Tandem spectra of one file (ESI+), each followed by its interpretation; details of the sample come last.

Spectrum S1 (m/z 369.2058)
{95.085|12[C7H11+] 105.069|8[C8H9+] 107.085|17[C8H11+] 109.101|17[C8H13+] 116.107|11 119.086|13[C9H11+] 121.100|32[C9H13+] 123.043|10 123.079|11 123.117|9[C9H15+] 133.100|12[C10H13+] 135.116|29[C10H15+] 151.039|24[C8H7O3+] 163.038|14[C9H7O3+] 175.148|15[C13H19+] 179.034|100[C9H7O4+] 180.036|11 181.048|12[C9H9O4+] 189.165|26[C14H21+] 190.172|20[C14H22+•] 203.032|13 207.066|14 217.050|39[C12H9O4+] 219.064|8[C12H11O4+] 247.096|7[C14H15O4+] 283.262|20 316.213|9 340.321|7}
Interpretation: [M+H-H2O]+ of C23H30O5; probably Stachybotrane A, CC1CCC2C(C)(C)C(O)CCC2(C)C12Cc1c(O)cc3c(c1O2)COC3=O or a near isomer. Eluted at 305 s.
Structure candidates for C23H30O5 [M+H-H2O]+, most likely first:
Stachybotrane A, CC1CCC2C(C)(C)C(O)CCC2(C)C12Cc1c(O)cc3c(c1O2)COC3=O, p=0.35
Stachartin B, CC1CCC2C(C)(C)C(O)CCC2(C)C12Cc1c(O)cc3c(c1O2)C(=O)OC3, p=0.07
Stachybotrydial, CC1CCC2C(C)(C)C(O)CCC2(C)C12Cc1c(O)cc(C=O)c(C=O)c1O2, p=0.06
not listed, p=0.52

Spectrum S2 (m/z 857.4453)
{123.041|14 163.147|11[C12H19+] 179.033|22[C9H7O4+] 187.149|30 195.099|11 255.120|12 267.121|15[C14H19O5+] 367.192|79[C23H27O4+] 368.193|22 369.206|100[C23H29O4+] 370.208|20 371.221|66[C23H31O4+] 372.226|14 385.202|55[C23H29O5+] 386.229|12[C20H34O7+•] 387.214|26[C23H31O5+] 427.216|19[C18H35O11+] 429.232|25[C18H37O11+] 471.231|21[C34H31O2+] 487.232|31[C27H35O8+] 531.235|12[C32H35O7+] 779.419|16 839.439|77[C50H63O11+ loss of H2O] 840.438|48[C50H64O11+•] 841.447|11 854.442|14 855.443|22 857.436|21[C50H65O12+ (precursor)]}
Interpretation: Ion formula probably C50H65O12+. Eluted at 315 s.

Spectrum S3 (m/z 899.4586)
{123.079|11 133.082|7 149.133|10[C11H17+] 181.083|8 187.146|11 193.083|8 195.100|8[C11H15O3+] 197.080|9[C10H13O4+] 251.128|8[C14H19O4+] 253.104|7[C13H17O5+] 323.052|10[C18H11O6+] 367.186|15 369.205|20[C23H29O4+] 443.230|8 511.213|8 513.233|14[C25H37O11+] 529.217|9[C32H33O7+] 530.230|8 631.256|17[C36H39O10+] 701.382|7 719.390|8[C46H55O7+] 821.430|23[C50H61O10+ loss of C2H6O3] 822.422|14 881.449|100[C52H65O12+ loss of H2O] 882.451|51[C52H66O12+•] 883.458|10 897.436|22 899.462|14[C52H67O13+ (precursor)]}
Interpretation: Likely formula C52H66O13 ([M+H]+, ion C52H67O13+). Eluted at 320 s.

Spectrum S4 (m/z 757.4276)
{123.043|17 123.078|16 137.055|25 179.035|12[C9H7O4+] 181.083|23 184.072|29[C9H12O4+•] 189.163|20[C14H21+] 191.180|13[C14H23+] 237.109|21 253.101|14[C20H13+] 255.120|17[C13H19O5+] 325.165|14[C17H25O6+] 367.189|13[C23H27O4+] 369.204|100[C23H29O4+] 370.211|32 371.220|44[C23H31O4+] 385.202|39[C23H29O5+] 386.203|16 387.214|40[C23H31O5+] 529.220|28[C32H33O7+] 547.232|18[C32H35O8+] 721.411|15[C46H57O7+ loss of 2 H2O] 737.410|13 739.421|45[C46H59O8+ loss of H2O] 740.420|27 754.428|36 755.420|63 757.436|16[C46H61O9+ (precursor)]}
Interpretation: Likely formula C46H60O9 ([M+H]+, ion C46H61O9+). A better scan would help confirm this. Eluted at 323 s.

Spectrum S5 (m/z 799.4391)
{121.100|5[C9H13+] 123.042|13 123.079|5 137.057|6 179.035|5 189.162|9[C14H21+] 190.170|5 191.178|5[C14H23+] 197.074|5 221.113|6 255.119|6 267.112|5 273.108|6 351.196|6[C23H27O3+] 353.200|5 369.206|100[C23H29O4+] 370.208|15 371.219|24[C23H31O4+] 387.217|14[C23H31O5+] 412.246|11[C22H36O7+•] 413.235|12[C18H37O10+] 414.232|6 513.232|9 781.432|38[C48H61O9+ loss of H2O] 782.435|27[C48H62O9+•] 783.443|6 797.422|10 799.437|12[C48H63O10+ (precursor)]}
Interpretation: Likely formula C48H62O10 ([M+H]+, ion C48H63O10+). Eluted at 322 s.

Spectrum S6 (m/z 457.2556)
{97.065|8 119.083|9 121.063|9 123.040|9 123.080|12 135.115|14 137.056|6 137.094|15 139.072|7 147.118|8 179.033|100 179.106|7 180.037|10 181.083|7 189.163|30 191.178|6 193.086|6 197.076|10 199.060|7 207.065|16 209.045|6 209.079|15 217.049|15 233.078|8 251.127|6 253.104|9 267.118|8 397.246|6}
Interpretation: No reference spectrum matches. No formula scored well. Low-mass fragments fit 97.065 C6H9O+. Eluted at 319 s.

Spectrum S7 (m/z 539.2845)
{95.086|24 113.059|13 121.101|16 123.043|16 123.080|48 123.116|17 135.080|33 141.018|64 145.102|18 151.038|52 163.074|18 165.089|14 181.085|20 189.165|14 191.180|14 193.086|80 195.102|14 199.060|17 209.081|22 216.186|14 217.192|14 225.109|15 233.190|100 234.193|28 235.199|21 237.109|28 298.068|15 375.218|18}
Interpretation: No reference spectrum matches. No formula scored well. Low-mass fragments fit 145.102 C11H13+, 123.116 C9H15+, 121.101 C9H13+, 95.086 C7H11+. Eluted at 304 s.

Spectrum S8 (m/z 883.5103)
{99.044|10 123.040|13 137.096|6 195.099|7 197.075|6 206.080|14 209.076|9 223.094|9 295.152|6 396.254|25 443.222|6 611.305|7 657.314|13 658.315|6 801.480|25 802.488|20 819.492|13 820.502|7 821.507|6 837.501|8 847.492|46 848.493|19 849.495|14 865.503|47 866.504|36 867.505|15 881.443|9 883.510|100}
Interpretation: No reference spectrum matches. No formula scored well. Neutral losses: CH2O2 to 837.501, CH2O2 + H2O to 819.492. Eluted at 326 s.

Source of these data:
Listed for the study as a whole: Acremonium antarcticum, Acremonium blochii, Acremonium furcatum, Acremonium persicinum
MS platform: impact HD
Preparation in this study: Fungi grown on Cheerios-based solid medium, extracted, and analysed by LC-MS/MS on a Bruker impact HD QTOF.
Medium: Cheerios-based medium
Material: fungal culture extract
Study: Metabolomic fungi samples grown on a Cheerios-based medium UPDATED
Tags: Metabolomic, fungi, Microbes, Cheerios
